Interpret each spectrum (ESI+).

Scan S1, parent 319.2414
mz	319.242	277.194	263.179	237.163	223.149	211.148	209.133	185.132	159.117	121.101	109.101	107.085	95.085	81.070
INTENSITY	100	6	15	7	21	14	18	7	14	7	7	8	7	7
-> Tentative composition C24H31+. A better scan would help confirm this. (p = 0.74). tR 4.5 min.
Annotated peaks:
  81.070 C6H9+
  95.085 C7H11+
  107.085 C8H11+
  109.101 C8H13+
  121.101 C9H13+ (C15H18 lost)
  159.117 C12H15+ (C12H16 lost)
  185.132 C14H17+ (C10H14 lost)
  209.133 C16H17+ (C8H14 lost)
  211.148 C16H19+ (C8H12 lost)
  223.149 C17H19+ (C7H12 lost)
  237.163 C18H21+ (C6H10 lost)
  263.179 C20H23+ (C4H8 lost)
  277.194 C21H25+ (C3H6 lost)
  319.242 C24H31+ precursor

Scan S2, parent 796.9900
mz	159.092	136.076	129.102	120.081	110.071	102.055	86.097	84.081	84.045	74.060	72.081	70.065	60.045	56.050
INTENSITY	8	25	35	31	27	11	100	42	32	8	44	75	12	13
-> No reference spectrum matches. Formula: undetermined. Low-mass fragments fit 159.092 C10H11N2+, 136.076 C8H10NO+, 129.102 C6H13N2O+, 120.081 C8H10N+, 110.071 C5H8N3+, 102.055 C4H8NO2+, 86.097 C5H12N+, 84.081 C5H10N+, 84.045 C4H6NO+, 74.060 C3H8NO+, 72.081 C4H10N+, 70.065 C4H8N+, 60.045 C2H6NO+, 56.050 C3H6N+. Possible markers: 136.076 (tyrosine immonium), 120.081 (phenylalanine immonium), 110.071 (histidine immonium). tR 4.5 min.

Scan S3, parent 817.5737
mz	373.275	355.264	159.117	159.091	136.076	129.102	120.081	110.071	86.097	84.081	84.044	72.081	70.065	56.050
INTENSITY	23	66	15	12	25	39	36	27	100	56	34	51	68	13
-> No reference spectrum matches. Formula: undetermined. Low-mass fragments fit 159.117 C12H15+, 159.091 C10H11N2+, 136.076 C8H10NO+, 129.102 C6H13N2O+, 120.081 C8H10N+, 110.071 C5H8N3+, 86.097 C5H12N+, 84.081 C5H10N+, 84.044 C4H6NO+, 72.081 C4H10N+, 70.065 C4H8N+, 56.050 C3H6N+. Possible markers: 136.076 (tyrosine immonium), 120.081 (phenylalanine immonium), 110.071 (histidine immonium). tR 4.5 min.

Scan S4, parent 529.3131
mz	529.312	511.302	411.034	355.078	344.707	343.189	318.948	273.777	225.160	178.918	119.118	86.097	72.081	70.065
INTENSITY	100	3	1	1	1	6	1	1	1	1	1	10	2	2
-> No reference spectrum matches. Tentative formulas, best first: C27H41N6O5+ (score 0.22, explains 57%). Losses from the precursor: H2O to 511.302. Low-mass fragments fit 119.118 C5H15N2O+, 86.097 C5H12N+, 72.081 C4H10N+, 70.065 C4H8N+. Possible markers: 86.097 (leucine or isoleucine immonium), 70.065 (proline immonium). tR 4.5 min.

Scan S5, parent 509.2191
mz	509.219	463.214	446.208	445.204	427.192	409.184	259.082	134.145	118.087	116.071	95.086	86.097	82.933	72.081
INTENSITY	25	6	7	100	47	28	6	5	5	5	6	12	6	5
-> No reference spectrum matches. Formula: undetermined. Losses from the precursor: CH2O2 + H2O to 445.204. Low-mass fragments fit 118.087 C5H12NO2+, 116.071 C5H10NO2+, 95.086 C7H11+, 86.097 C5H12N+. tR 4.6 min.

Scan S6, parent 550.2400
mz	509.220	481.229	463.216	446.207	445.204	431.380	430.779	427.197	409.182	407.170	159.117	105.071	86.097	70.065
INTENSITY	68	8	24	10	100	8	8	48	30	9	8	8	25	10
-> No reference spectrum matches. Formula: undetermined. Low-mass fragments fit 159.117 C12H15+, 105.071 C8H9+, 86.097 C5H12N+, 70.065 C4H8N+. Possible markers: 86.097 (leucine or isoleucine immonium). tR 4.6 min.

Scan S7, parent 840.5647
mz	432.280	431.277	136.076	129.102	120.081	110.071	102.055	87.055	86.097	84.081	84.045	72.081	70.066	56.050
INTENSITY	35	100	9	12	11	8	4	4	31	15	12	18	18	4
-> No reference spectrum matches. Formula: undetermined. Low-mass fragments fit 136.076 C8H10NO+, 129.102 C6H13N2O+, 120.081 C8H10N+, 110.071 C5H8N3+, 86.097 C5H12N+, 84.081 C5H10N+, 84.045 C4H6NO+, 72.081 C4H10N+, 70.066 C4H8N+. Possible markers: 84.081 (lysine or pipecolate immonium), 70.066 (proline immonium). tR 4.6 min.

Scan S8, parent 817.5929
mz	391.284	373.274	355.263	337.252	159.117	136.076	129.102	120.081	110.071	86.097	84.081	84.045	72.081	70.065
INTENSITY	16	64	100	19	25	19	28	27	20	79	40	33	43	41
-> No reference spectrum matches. Formula: undetermined. Low-mass fragments fit 159.117 C12H15+, 136.076 C8H10NO+, 129.102 C6H13N2O+, 120.081 C8H10N+, 110.071 C5H8N3+, 86.097 C5H12N+, 84.081 C5H10N+, 84.045 C4H6NO+, 72.081 C4H10N+, 70.065 C4H8N+. Possible markers: 136.076 (tyrosine immonium), 120.081 (phenylalanine immonium), 110.071 (histidine immonium). tR 4.6 min.

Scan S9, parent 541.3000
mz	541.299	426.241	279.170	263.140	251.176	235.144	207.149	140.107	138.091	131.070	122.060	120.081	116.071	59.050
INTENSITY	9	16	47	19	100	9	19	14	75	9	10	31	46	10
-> C29H41N4O6+; most likely C29H40N4O6 as [M+H]+. No structure assigned. (p = 0.74). tR 4.7 min.
Annotated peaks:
  59.050 C3H7O+
  116.071 C5H10NO2+
  120.081 C8H10N+
  122.060 C7H8NO+
  131.070 C6H11O3+
  138.091 C8H12NO+
  140.107 C8H14NO+
  207.149 C12H19N2O+
  235.144 C13H19N2O2+
  251.176 C14H23N2O2+
  263.140 C14H19N2O3+
  279.170 C15H23N2O3+
  541.299 C29H41N4O6+ precursor

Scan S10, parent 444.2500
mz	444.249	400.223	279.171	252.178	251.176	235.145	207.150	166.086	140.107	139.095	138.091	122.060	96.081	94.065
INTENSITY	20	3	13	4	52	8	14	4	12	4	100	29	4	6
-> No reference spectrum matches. Tentative formulas, best first: C24H34N3O5+ (score 0.26, explains 93%). Low-mass fragments fit 140.107 C8H14NO+, 138.091 C8H12NO+, 122.060 C7H8NO+, 94.065 C6H8N+. tR 4.7 min.

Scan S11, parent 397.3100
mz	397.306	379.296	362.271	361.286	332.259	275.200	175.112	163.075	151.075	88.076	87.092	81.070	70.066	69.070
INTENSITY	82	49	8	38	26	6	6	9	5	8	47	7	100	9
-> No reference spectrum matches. Formula: undetermined. Low-mass fragments fit 88.076 C4H10NO+, 87.092 C4H11N2+, 81.070 C6H9+, 70.066 C4H8N+, 69.070 C5H9+. Possible markers: 70.066 (proline immonium). tR 4.7 min.

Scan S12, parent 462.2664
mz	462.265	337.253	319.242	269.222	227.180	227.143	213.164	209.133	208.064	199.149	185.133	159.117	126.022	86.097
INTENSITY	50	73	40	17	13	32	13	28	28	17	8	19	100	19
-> Tentative composition C26H40NO4S+. (p = 0.64). tR 4.7 min.
Annotated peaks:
  86.097 C5H12N+
  126.022 C2H8NO3S+
  159.117 C12H15+
  185.133 C14H17+
  199.149 C15H19+
  208.064 C7H14NO4S+
  209.133 C16H17+
  213.164 C16H21+
  227.143 C16H19O+
  227.180 C17H23+
  319.242 C24H31+ (C2H9NO4S lost)
  337.253 C24H33O+ (C2H7NO3S lost)
  462.265 C26H40NO4S+ precursor

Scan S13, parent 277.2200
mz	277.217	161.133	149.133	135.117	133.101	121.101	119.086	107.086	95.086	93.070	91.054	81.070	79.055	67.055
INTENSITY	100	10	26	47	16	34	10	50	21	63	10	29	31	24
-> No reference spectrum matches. Tentative formulas, best first: C15H33O2S+ (score 0.12, explains 90%). Low-mass fragments fit 67.055 C5H7+. tR 4.8 min.

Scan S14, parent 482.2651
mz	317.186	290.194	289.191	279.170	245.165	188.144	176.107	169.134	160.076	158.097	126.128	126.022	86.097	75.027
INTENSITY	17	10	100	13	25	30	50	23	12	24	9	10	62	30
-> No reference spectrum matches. Formula: undetermined. Low-mass fragments fit 169.134 C9H17N2O+, 158.097 C11H12N+, 126.128 C8H16N+, 86.097 C5H12N+. Possible markers: 86.097 (leucine or isoleucine immonium). tR 4.8 min.

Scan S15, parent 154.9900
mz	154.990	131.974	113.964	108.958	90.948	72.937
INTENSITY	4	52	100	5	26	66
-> Likely inorganic or metal-containing ion. (p = 0.80). tR 4.8 min.

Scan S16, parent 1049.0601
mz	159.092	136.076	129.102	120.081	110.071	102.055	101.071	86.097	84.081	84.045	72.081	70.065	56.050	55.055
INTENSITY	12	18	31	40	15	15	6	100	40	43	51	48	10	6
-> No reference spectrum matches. Formula: undetermined. Low-mass fragments fit 159.092 C10H11N2+, 136.076 C8H10NO+, 129.102 C6H13N2O+, 120.081 C8H10N+, 110.071 C5H8N3+, 102.055 C4H8NO2+, 101.071 C4H9N2O+, 86.097 C5H12N+, 84.081 C5H10N+, 84.045 C4H6NO+, 72.081 C4H10N+, 70.065 C4H8N+, 56.050 C3H6N+, 55.055 C4H7+. Possible markers: 136.076 (tyrosine immonium), 120.081 (phenylalanine immonium), 86.097 (leucine or isoleucine immonium). tR 4.8 min.

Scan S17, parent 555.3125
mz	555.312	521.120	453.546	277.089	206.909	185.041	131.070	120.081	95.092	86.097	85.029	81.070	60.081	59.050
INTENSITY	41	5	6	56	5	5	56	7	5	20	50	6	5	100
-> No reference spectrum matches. Formula: undetermined. Low-mass fragments fit 131.070 C6H11O3+, 120.081 C8H10N+, 86.097 C5H12N+, 85.029 C4H5O2+, 81.070 C6H9+, 60.081 C3H10N+, 59.050 C3H7O+. Possible markers: 86.097 (leucine or isoleucine immonium), 85.029 (the acylcarnitine marker). tR 4.9 min.

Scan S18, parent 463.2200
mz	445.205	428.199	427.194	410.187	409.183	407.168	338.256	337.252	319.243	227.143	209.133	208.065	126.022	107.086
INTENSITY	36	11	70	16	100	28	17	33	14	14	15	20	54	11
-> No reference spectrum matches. Formula: undetermined. Low-mass fragments fit 107.086 C8H11+. tR 4.9 min.

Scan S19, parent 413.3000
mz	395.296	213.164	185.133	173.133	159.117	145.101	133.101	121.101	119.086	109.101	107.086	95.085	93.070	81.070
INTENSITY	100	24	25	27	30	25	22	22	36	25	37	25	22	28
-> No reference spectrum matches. Formula: undetermined. Low-mass fragments fit 173.133 C13H17+, 159.117 C12H15+, 145.101 C11H13+, 133.101 C10H13+, 121.101 C9H13+, 119.086 C9H11+, 109.101 C8H13+, 107.086 C8H11+, 95.085 C7H11+, 93.070 C7H9+, 81.070 C6H9+. tR 5.0 min.

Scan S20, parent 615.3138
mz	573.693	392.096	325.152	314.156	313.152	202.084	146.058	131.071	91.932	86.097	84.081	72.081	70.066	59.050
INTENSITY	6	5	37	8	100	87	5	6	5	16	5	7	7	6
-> [M+Na]+ of C33H44N4O6; best candidate, uncertain: Urobilinogen, CCC1=C(C)C(Cc2[nH]c(Cc3[nH]c(CC4NC(=O)C(C)=C4CC)c(C)c3CCC(=O)O)c(CCC(=O)O)c2C)NC1=O. Likely class: Tetrapyrroles and derivatives. (p = 0.54). tR 5.0 min.
Annotated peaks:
  59.050 C3H7O+
  70.066 C4H8N+
  72.081 C4H10N+
  84.081 C5H10N+
  86.097 C5H12N+
  131.071 C6H11O3+
  146.058 C7H9NNaO+
  202.084 C10H13NNaO2+
  325.152 C17H22N2NaO3+
Ranked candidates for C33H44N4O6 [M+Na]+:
  Urobilinogen, CCC1=C(C)C(Cc2[nH]c(Cc3[nH]c(CC4NC(=O)C(C)=C4CC)c(C)c3CCC(=O)O)c(CCC(=O)O)c2C)NC1=O 54%
  CCC1=C(C)C(Cc2[nH]c(Cc3[nH]c(CC4NC(=O)C(CC)=C4C)c(C)c3CCC(=O)O)c(CCC(=O)O)c2C)NC1=O 10%
  something else 36%

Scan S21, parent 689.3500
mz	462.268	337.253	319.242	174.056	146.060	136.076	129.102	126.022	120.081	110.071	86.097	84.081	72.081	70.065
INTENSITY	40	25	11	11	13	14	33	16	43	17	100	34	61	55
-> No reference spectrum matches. Formula: undetermined. Low-mass fragments fit 136.076 C8H10NO+, 129.102 C6H13N2O+, 120.081 C8H10N+, 110.071 C5H8N3+, 86.097 C5H12N+, 84.081 C5H10N+, 72.081 C4H10N+, 70.065 C4H8N+. Possible markers: 120.081 (phenylalanine immonium), 110.071 (histidine immonium), 86.097 (leucine or isoleucine immonium). tR 5.0 min.

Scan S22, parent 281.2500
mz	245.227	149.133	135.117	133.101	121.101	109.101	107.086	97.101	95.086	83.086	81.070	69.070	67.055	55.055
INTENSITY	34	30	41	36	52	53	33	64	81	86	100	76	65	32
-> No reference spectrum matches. Formula: undetermined. Low-mass fragments fit 81.070 C6H9+, 69.070 C5H9+, 67.055 C5H7+, 55.055 C4H7+. tR 5.1 min.

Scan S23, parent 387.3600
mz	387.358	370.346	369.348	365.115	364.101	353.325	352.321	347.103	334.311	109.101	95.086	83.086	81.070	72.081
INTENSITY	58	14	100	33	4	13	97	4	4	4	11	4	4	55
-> Tentative composition C22H47N2O3+. (p = 0.75). tR 5.1 min.
Annotated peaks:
  72.081 C4H10N+
  81.070 C6H9+
  95.086 C7H11+
  352.321 C22H42NO2+ (H2O + NH3 lost)
  369.348 C22H45N2O2+ (H2O lost)
  387.358 C22H47N2O3+ precursor

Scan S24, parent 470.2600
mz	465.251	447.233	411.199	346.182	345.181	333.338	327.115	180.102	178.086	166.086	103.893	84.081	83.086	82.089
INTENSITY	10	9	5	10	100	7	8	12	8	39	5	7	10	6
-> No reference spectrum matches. Formula: undetermined. Low-mass fragments fit 84.081 C5H10N+, 83.086 C6H11+. tR 5.1 min.

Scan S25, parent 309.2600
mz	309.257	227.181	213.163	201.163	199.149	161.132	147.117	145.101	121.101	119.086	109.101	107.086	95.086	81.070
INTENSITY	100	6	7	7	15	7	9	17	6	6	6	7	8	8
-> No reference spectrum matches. Formula: undetermined. Low-mass fragments fit 147.117 C11H15+, 121.101 C9H13+, 119.086 C9H11+, 109.101 C8H13+, 107.086 C8H11+, 95.086 C7H11+, 81.070 C6H9+. tR 5.2 min.

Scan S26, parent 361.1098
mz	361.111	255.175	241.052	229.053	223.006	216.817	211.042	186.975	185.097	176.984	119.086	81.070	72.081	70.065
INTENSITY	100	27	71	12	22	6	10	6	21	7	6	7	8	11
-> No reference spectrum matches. Formula: undetermined. Low-mass fragments fit 119.086 C9H11+, 81.070 C6H9+, 72.081 C4H10N+, 70.065 C4H8N+. Possible markers: 70.065 (proline immonium). tR 5.2 min.

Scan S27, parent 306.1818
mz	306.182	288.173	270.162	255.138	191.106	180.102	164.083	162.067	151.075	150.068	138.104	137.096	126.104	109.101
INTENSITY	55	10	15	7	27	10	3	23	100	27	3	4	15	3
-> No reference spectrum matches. Tentative formulas, best first: C16H24N3O3+ (score 0.14, explains 77%). Losses from the precursor: 2 H2O to 270.162. tR 5.2 min.

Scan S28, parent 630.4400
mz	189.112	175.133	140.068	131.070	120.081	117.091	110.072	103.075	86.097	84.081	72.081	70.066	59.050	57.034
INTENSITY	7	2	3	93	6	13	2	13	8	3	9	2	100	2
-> Tentative composition C30H64NO12+. (p = 0.57). tR 5.2 min.
Annotated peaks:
  59.050 C3H7O+
  103.075 C5H11O2+
  117.091 C6H13O2+
  131.070 C6H11O3+
  189.112 C9H17O4+
Ranked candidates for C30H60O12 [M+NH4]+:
  CC(O)COC(C)COC(C)COC(C)COC(C)COC(C)COC(C)COC(C)COC(C)COC(C)C(=O)O (in silico) 7%
  CC(O)COC(C)COC(C)COC(C)COC(C)COC(C)COC(C)COC(C)COC(C)COCCC(=O)O 4%
  something else 89%

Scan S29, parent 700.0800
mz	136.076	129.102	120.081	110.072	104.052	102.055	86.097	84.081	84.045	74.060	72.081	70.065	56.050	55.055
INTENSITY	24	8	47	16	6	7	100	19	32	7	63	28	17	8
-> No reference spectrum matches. Tentative formulas, best first: C19H30N3O21S2+ (score 0.11, explains 97%). Low-mass fragments fit 136.076 C8H10NO+, 120.081 C8H10N+, 102.055 C4H8NO2+, 86.097 C5H12N+, 84.081 C5H10N+, 84.045 C4H6NO+, 74.060 C3H8NO+, 72.081 C4H10N+, 70.065 C4H8N+, 56.050 C3H6N+, 55.055 C4H7+. Possible markers: 136.076 (tyrosine immonium), 120.081 (phenylalanine immonium), 86.097 (leucine or isoleucine immonium). tR 5.2 min.

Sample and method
Organism or sample type: Mus musculus
Instrument: Q Exactive
Preparation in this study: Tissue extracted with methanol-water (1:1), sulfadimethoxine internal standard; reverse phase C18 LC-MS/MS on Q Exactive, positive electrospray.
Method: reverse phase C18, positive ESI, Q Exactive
Extract: methanol-water (1:1)
Material: caecum
Study: ABX 3D Mouse Plates 1-16
Keywords: 3DMouse
